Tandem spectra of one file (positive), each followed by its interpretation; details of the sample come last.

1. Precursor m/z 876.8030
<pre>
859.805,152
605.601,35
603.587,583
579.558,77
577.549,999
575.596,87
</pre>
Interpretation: The ion is C55H106NO6+. A better scan would help confirm this. Much of the strong signal is not assigned to this ion. Retention time: 1684 s.

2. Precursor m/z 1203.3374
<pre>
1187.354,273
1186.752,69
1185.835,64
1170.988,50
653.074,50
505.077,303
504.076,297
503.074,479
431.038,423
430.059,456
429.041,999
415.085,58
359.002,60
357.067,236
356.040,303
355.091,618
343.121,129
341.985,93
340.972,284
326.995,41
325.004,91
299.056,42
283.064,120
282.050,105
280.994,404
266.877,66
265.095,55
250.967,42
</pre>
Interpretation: Likely siloxane background ion. A better scan would help confirm this. (p = 0.93). Retention time: 1550 s.

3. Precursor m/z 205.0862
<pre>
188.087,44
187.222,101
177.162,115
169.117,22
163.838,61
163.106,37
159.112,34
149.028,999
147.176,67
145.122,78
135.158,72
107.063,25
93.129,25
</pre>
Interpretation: Ion formula probably C12H13O3+. A better scan would help confirm this. Much of the strong signal is not assigned to this ion. Retention time: 1653 s.

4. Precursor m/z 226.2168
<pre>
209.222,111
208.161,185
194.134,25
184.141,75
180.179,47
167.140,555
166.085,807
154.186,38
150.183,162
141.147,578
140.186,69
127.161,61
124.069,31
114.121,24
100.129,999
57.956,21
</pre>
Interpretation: Ion formula probably C14H28NO+. A better scan would help confirm this. Much of the strong signal is not assigned to this ion. Retention time: 1618 s.

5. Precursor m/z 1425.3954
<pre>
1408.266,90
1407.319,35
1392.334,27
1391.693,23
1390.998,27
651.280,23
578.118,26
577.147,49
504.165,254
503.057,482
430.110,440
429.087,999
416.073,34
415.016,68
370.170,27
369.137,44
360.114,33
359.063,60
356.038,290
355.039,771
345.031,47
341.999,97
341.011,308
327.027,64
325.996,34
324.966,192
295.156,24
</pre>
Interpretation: Likely siloxane background ion. A better scan would help confirm this. (p = 0.93). Retention time: 1595 s.

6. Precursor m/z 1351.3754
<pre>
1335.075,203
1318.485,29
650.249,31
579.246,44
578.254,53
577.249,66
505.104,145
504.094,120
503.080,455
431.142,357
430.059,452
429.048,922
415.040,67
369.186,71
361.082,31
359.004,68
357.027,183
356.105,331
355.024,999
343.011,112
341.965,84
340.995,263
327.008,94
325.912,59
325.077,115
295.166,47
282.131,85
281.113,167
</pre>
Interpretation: Likely siloxane background ion. A better scan would help confirm this. (p = 0.93). Retention time: 1588 s.

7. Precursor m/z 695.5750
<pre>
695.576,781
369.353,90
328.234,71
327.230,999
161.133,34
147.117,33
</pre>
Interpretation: Probably CE 20:4, C47H76O2, as [M+Na]+. (p = 0.80). Retention time: 1680 s.
Peak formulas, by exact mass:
- 695.576 C47H76NaO2+ (precursor)
- 369.353 C27H45+
- 327.230 C20H32NaO2+

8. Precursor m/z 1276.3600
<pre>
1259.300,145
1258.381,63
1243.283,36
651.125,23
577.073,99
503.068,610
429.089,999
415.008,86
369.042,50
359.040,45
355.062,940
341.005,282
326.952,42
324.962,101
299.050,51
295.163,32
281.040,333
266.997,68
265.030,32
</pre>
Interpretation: Likely siloxane background ion. A better scan would help confirm this. (p = 0.93). Retention time: 1561 s.

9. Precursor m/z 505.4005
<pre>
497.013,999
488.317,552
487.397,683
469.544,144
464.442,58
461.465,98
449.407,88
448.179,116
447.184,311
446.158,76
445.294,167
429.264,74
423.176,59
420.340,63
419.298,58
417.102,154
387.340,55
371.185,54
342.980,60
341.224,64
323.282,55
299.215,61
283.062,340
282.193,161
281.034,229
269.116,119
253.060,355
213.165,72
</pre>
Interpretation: Ion formula probably C30H53N2O4+. A better scan would help confirm this. Retention time: 1643 s.

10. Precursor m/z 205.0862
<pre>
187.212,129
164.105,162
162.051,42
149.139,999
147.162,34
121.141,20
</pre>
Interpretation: Ion formula probably C12H13O3+. A better scan would help confirm this. Much of the strong signal is not assigned to this ion. Retention time: 1552 s.

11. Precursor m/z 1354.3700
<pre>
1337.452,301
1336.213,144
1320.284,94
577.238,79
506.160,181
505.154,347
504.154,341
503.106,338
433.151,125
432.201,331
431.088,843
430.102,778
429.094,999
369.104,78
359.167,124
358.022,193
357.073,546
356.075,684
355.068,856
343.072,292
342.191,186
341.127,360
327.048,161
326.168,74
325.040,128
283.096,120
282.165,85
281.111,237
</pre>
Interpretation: Likely siloxane background ion. A better scan would help confirm this. (p = 0.93). Retention time: 1580 s.

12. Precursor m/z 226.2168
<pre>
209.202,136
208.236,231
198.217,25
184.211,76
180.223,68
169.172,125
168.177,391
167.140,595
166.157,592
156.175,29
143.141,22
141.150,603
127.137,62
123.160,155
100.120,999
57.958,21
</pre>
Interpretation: Ion formula probably C14H28NO+. A better scan would help confirm this. Retention time: 1681 s.

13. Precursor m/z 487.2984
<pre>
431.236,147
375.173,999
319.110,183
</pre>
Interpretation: Tentatively CC(C)(C)c1cc2c(c(C(C)(C)C)c1)OP(=O)(O)Oc1c(cc(C(C)(C)C)cc1C(C)(C)C)C2 (C29H43O4P, [M+H]+). Class: Organic phosphoric acids and derivatives. (p = 0.54). Retention time: 1626 s.
Ranked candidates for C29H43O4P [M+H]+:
- CC(C)(C)c1cc2c(c(C(C)(C)C)c1)OP(=O)(O)Oc1c(cc(C(C)(C)C)cc1C(C)(C)C)C2 54%
- CC(C)(C)c1ccc2c(C(C)(C)C)c1Cc1c(C(C)(C)C)ccc(c1C(C)(C)C)OP(=O)(O)O2 4%
- COP1(=O)Oc2c(cc(C(C)(C)C)cc2C(C)(C)C)-c2cc(C(C)(C)C)cc(C(C)(C)C)c2O1 4%
- CC(C)(C)c1cc2c(c(C(C)(C)C)c1)Cc1c(cc(C(C)(C)C)cc1C(C)(C)C)OP(=O)(O)O2 4%
- not listed 34%
Peak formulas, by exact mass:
- 431.236 C25H36O4P+ (C4H8 lost)
- 375.173 C21H28O4P+
- 319.110 C17H20O4P+

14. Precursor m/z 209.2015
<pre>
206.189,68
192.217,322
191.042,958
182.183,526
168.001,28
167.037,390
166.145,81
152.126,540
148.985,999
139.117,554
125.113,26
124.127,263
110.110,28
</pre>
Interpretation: Ion formula probably C13H25N2+. A better scan would help confirm this. Retention time: 1664 s.

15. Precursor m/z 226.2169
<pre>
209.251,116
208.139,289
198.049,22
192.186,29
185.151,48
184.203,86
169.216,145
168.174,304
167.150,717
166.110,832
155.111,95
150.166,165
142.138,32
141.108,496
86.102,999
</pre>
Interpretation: Ion formula probably C14H28NO+. A better scan would help confirm this. Much of the strong signal is not assigned to this ion. Retention time: 1585 s.

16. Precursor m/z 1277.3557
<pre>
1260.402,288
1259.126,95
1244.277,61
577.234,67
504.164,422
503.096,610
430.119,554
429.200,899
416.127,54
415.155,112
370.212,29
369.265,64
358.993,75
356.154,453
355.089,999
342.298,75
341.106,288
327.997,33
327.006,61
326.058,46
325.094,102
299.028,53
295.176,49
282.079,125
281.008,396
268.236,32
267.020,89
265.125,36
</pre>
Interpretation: Likely siloxane background ion. A better scan would help confirm this. (p = 0.93). Retention time: 1571 s.

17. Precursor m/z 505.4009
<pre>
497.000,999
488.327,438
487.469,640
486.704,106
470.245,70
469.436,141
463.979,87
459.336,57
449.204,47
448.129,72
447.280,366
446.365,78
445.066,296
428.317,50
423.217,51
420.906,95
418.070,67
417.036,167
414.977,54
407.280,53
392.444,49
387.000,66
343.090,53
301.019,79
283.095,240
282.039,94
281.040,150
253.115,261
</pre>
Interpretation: Ion formula probably C30H53N2O4+. A better scan would help confirm this. Retention time: 1576 s.

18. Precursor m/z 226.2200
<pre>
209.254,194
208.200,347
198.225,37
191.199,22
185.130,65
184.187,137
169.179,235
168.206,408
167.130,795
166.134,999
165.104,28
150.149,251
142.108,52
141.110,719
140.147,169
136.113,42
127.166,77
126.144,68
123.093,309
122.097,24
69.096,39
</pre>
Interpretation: No confident formula. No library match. Retention time: 1551 s.

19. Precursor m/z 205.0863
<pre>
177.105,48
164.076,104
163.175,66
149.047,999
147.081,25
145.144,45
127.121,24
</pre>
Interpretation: Likely siloxane background ion. A better scan would help confirm this. (p = 0.93). Retention time: 1586 s.

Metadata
Organism: Homo sapiens
Instrument: LTQ Velos ETD
Study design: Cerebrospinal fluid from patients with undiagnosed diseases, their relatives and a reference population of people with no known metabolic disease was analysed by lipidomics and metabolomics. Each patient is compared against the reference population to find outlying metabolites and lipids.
Sample: method: LC-MS/MS lipidomics, positive mode; clinical group: reference population, no known metabolic disease; material: cerebrospinal fluid
Title: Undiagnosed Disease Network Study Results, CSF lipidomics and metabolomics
